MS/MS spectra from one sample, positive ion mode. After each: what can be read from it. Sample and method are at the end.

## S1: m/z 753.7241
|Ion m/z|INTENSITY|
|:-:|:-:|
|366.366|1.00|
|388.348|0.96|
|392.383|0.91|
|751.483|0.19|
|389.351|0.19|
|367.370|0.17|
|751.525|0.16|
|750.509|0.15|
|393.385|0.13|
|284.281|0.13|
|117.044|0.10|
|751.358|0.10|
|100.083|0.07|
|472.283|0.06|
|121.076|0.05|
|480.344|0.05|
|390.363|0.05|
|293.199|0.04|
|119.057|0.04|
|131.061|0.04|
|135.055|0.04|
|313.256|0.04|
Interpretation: By mass alone: 121.076 C7H9N2+, 117.044 C7H5N2+. No confident formula. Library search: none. Eluted at 387 s.

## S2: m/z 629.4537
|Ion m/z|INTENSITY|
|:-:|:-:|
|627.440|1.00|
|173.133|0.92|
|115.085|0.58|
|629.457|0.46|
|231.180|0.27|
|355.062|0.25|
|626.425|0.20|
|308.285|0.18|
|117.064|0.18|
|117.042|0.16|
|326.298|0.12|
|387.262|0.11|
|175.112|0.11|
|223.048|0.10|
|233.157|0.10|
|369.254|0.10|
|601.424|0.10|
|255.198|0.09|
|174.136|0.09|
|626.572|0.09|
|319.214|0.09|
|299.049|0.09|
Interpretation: By mass alone: 173.133 C13H17+. No confident formula. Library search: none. Eluted at 394 s.

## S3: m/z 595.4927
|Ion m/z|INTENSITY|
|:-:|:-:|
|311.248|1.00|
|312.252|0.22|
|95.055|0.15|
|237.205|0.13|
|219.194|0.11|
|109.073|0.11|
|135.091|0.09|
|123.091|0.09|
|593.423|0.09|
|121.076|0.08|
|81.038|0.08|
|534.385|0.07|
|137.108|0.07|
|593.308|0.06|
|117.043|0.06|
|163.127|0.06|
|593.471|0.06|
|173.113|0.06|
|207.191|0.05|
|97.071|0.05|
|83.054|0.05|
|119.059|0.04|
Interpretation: By mass alone: 135.091 C8H11N2+, 123.091 C7H11N2+, 121.076 C7H9N2+. No confident formula. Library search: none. Eluted at 408 s.

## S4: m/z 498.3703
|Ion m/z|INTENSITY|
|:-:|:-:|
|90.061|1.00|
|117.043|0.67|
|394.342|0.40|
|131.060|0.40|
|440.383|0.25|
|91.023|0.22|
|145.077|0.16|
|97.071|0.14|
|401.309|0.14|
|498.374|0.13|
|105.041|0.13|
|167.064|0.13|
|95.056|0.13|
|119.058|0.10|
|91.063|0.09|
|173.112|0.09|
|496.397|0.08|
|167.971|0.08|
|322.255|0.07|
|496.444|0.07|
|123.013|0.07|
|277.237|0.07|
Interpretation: By mass alone: 131.060 C8H7N2+. No confident formula. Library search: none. Eluted at 415 s.

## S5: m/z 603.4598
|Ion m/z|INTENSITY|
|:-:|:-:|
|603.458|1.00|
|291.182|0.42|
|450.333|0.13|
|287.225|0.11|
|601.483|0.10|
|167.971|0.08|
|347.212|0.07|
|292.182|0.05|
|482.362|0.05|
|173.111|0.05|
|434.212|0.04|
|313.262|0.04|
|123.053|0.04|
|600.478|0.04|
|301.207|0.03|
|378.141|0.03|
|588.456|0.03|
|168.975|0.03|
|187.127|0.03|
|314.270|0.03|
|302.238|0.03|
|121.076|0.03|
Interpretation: By mass alone: 121.076 C7H9N2+. No confident formula. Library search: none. Eluted at 418 s.

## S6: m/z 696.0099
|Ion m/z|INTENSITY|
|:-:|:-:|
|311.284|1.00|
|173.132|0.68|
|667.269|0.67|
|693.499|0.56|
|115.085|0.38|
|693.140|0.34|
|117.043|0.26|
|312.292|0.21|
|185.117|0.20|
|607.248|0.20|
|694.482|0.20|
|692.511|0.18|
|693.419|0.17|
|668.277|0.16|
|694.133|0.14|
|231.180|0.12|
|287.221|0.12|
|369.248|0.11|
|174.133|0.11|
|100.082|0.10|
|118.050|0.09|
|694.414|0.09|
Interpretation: By mass alone: 173.132 C13H17+, 118.050 C4H8NO3+. No confident formula. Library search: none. Eluted at 418 s.

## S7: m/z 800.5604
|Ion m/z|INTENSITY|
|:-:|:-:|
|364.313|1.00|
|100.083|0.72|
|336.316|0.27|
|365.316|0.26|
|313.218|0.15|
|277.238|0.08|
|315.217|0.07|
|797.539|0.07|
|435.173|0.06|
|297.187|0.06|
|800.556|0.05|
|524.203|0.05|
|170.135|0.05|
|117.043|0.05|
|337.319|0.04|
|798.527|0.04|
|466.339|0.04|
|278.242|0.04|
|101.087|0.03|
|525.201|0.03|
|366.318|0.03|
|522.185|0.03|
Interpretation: Best ion formula, uncertain: C47H79NO7P+. Eluted at 421 s.

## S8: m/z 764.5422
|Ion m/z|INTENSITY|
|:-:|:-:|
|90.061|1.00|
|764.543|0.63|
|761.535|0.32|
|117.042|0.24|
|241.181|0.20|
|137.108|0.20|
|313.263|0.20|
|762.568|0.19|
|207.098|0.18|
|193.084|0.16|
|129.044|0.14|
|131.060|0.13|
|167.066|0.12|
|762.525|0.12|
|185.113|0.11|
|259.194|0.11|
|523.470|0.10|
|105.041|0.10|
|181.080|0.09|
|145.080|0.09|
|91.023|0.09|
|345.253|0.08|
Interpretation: By mass alone: 137.108 C8H13N2+, 129.044 C8H5N2+. No confident formula. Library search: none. Eluted at 440 s.

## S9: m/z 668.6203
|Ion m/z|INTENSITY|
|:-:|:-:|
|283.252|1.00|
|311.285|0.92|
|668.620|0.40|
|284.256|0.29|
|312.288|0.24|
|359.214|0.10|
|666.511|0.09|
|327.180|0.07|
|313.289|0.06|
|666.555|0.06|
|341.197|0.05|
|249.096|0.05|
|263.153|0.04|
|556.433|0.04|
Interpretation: Best ion formula, uncertain: C41H82NO5+. The call may need more than this one scan. Eluted at 518 s.

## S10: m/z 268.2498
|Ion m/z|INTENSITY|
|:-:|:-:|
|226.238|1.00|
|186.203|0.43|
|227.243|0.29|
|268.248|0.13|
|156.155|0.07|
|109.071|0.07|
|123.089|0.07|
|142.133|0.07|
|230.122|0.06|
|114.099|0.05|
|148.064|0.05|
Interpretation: Mass differences fit C2H2O to 226.238. By mass alone: 142.133 C7H16N3+. No confident formula. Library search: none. Eluted at 566 s.

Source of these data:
Organism: Moorena bouillonii
MS platform: impact HD
Study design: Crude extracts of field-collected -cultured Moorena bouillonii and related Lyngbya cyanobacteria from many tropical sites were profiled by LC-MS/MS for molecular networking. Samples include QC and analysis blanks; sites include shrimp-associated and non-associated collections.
Sample: extract: dichloromethane-methanol (2:1); shrimp association: nonshrimp; setting: Guam; latitude and longitude as deposited: 13.44 N, 144.64 E; material: cyanobacterial biomass
Study: Moorena bouillonii extracts
Accession: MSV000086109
